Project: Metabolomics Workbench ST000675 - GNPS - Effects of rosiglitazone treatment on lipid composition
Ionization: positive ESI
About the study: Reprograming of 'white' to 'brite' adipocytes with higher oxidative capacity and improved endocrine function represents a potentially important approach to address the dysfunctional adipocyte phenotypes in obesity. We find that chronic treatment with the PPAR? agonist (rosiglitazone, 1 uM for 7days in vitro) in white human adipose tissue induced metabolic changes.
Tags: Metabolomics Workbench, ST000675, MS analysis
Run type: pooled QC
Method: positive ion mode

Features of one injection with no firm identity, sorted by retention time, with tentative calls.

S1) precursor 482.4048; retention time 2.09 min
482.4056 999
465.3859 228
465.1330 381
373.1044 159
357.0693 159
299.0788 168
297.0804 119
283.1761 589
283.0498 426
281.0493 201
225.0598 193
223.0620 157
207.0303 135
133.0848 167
The ion is C25H56NO7+. This scan alone may not settle the call.

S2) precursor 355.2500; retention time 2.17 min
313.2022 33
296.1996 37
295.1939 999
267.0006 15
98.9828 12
Tentative formulas, best first: C19H36N2O2P+ (score 0.46, explains 85%).

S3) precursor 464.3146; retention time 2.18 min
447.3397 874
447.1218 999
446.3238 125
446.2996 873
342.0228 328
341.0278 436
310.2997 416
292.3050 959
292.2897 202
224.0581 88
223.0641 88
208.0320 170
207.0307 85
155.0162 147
Ion formula probably C23H47NO6P+. This scan alone may not settle the call.

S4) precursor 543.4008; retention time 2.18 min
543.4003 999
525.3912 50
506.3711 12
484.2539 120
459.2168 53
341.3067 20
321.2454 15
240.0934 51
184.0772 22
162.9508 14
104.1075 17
Neutral losses: H2O to 525.3912. By mass alone: 104.1075 C5H14NO+.

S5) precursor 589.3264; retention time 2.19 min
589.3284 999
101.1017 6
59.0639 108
Ion formula probably C35H45N2O6+. This ion alone may not settle the call.

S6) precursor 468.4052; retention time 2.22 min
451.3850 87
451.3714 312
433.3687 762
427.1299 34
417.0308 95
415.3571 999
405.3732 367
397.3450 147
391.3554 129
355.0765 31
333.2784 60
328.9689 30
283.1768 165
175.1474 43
Ion C28H54NO4+, likely [M+NH4]+ of C28H50O4; structure open.
Peaks:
  175.1474 C13H19+
  391.3554 C26H47O2+ (loss of C2H7NO2)
  397.3450 C28H45O+ (loss of H9NO3)
  405.3732 C27H49O2+ (loss of CH5NO2)
  415.3571 C28H47O2+ (loss of 2 H2O + NH3)
  433.3687 C28H49O3+ (loss of H2O + NH3)

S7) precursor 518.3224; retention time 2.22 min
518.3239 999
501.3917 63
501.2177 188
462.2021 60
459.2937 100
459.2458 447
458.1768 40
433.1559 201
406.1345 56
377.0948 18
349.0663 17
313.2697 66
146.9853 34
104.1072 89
Tentatively the lipid LPC 16:0 (C24H50NO7P, [M+Na]+).

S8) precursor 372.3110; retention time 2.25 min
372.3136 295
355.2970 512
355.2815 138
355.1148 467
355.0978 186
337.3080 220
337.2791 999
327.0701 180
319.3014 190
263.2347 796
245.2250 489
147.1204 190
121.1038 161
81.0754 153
Ion formula probably C21H42NO4+. This scan alone may not settle the call.

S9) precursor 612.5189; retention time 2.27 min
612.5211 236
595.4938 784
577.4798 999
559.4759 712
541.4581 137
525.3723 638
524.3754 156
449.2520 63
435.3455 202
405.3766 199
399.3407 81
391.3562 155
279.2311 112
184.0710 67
Ion formula probably C36H70NO6+. This spectrum alone may not be enough to confirm it.
Peaks:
  279.2311 C18H31O2+
  391.3562 C26H47O2+
  559.4759 C36H63O4+ (loss of 2 H2O + NH3)
  577.4798 C36H65O5+ (loss of H2O + NH3)
  595.4938 C36H67O6+ (loss of NH3)
  612.5211 precursor

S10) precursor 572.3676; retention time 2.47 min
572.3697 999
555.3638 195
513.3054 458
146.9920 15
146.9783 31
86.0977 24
The ion is C28H56NNaO7P+. This scan alone may not settle the call.

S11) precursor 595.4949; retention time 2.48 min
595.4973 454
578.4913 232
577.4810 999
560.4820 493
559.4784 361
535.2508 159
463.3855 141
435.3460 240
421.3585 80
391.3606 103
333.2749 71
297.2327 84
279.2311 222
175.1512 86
Ion C36H67O6+, likely [M+H]+ of C36H66O6; structure open.
Peaks:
  279.2311 C18H31O2+
  435.3460 C27H47O4+
  560.4820 C36H64O4+•
  577.4810 C36H65O5+ (loss of H2O)
  578.4913 C36H66O5+•
  595.4973 precursor

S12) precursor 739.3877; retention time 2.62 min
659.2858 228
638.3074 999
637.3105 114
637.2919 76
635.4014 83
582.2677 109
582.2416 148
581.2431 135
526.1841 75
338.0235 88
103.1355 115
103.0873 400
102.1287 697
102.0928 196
By mass alone: 103.0873 C4H11N2O+, 102.1287 C6H16N+.

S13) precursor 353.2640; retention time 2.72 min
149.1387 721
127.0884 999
Ion formula probably C19H38NaO4+. This ion alone may not settle the call.

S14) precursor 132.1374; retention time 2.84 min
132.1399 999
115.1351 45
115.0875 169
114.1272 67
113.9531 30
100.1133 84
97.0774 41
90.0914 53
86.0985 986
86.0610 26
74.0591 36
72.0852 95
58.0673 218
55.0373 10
Ion formula probably C7H18NO+. This spectrum alone may not be enough to confirm it. Much of the strong signal is not assigned to this ion.

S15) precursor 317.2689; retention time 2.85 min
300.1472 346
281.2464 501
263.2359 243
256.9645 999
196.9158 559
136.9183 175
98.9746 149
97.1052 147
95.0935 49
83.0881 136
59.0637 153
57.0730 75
Ion C18H37O4+, likely [M+H]+ of C18H36O4; structure open. Much of the strong signal is not assigned to this ion.

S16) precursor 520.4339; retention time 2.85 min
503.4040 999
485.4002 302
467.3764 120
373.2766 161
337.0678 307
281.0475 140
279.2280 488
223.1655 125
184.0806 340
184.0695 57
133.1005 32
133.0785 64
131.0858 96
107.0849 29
Neutral losses: H2O + NH3 to 485.4002. By mass alone: 131.0858 C10H11+.

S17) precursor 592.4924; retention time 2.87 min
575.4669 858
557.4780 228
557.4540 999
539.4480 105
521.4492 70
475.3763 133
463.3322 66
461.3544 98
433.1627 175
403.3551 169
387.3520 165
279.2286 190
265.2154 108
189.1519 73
Ion formula probably C36H66NO5+. This scan alone may not settle the call.
Peaks:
  265.2154 C17H29O2+
  387.3520 C26H45NO+•
  403.3551 C27H47O2+
  475.3763 C30H51O4+
  539.4480 C36H59O3+ (loss of 2 H2O + NH3)
  557.4540 C36H61O4+ (loss of H2O + NH3)
  557.4780 C36H63NO3+•
  575.4669 C36H63O5+ (loss of NH3)

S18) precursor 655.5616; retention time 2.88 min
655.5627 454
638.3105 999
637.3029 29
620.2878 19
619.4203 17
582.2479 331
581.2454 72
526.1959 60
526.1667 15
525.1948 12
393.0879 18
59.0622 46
The ion is C38H75N2O6+. This ion alone may not settle the call. Much of the strong signal is not assigned to this ion.

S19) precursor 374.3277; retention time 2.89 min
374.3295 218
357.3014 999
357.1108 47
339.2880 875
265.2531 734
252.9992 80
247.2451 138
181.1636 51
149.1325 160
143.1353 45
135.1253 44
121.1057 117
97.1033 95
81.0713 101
Likely the lipid MG 18:1 (C21H40O4, [M+NH4]+).
Peaks:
  149.1325 C11H17+
  265.2531 C18H33O+
  339.2880 C21H39O3+ (loss of H2O + NH3)
  357.3014 C21H41O4+ (loss of NH3)
  374.3295 precursor

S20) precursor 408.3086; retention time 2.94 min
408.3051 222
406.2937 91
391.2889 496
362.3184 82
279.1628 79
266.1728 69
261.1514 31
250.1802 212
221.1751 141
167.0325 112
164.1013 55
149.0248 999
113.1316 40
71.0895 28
The ion is C24H42NO4+.

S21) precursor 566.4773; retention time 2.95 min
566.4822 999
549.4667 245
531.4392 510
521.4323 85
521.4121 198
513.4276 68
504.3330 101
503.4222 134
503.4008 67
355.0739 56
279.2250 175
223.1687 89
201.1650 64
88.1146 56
Ion formula probably C34H64NO5+.

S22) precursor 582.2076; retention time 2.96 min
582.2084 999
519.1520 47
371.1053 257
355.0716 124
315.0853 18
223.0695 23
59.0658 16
Reads as siloxane background ion.

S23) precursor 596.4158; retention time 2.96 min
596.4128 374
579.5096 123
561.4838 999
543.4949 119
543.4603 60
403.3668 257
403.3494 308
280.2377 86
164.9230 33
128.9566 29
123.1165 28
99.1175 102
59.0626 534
The ion is C33H58NO8+. This scan alone may not settle the call.

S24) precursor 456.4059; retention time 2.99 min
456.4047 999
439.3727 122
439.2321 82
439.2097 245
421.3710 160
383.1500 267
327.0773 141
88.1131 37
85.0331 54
Neutral losses: H2O + NH3 to 421.3710. By mass alone: 88.1131 C5H14N+.

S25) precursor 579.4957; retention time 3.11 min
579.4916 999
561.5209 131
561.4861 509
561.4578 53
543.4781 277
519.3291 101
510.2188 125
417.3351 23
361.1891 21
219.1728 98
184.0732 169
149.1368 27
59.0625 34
Neutral losses: H2O to 561.4861, 2 H2O to 543.4781.

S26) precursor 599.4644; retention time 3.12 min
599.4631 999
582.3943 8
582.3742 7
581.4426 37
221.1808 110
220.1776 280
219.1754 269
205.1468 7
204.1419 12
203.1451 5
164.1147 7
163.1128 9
Ion formula probably C36H64NaO5+. This ion alone may not settle the call.

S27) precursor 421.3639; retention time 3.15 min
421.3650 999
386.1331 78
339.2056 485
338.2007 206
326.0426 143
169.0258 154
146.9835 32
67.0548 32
Ion formula probably C25H50NaO3+. This ion alone may not settle the call.

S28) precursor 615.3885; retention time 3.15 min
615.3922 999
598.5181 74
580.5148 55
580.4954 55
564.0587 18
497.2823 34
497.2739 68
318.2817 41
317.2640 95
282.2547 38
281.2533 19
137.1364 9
Ion formula probably C34H56NaO8+. This ion alone may not settle the call.

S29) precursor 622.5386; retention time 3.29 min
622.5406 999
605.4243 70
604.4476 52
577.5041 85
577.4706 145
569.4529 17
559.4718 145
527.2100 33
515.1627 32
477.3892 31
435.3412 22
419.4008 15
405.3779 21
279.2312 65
Ion formula probably C38H72NO5+. This scan alone may not settle the call.
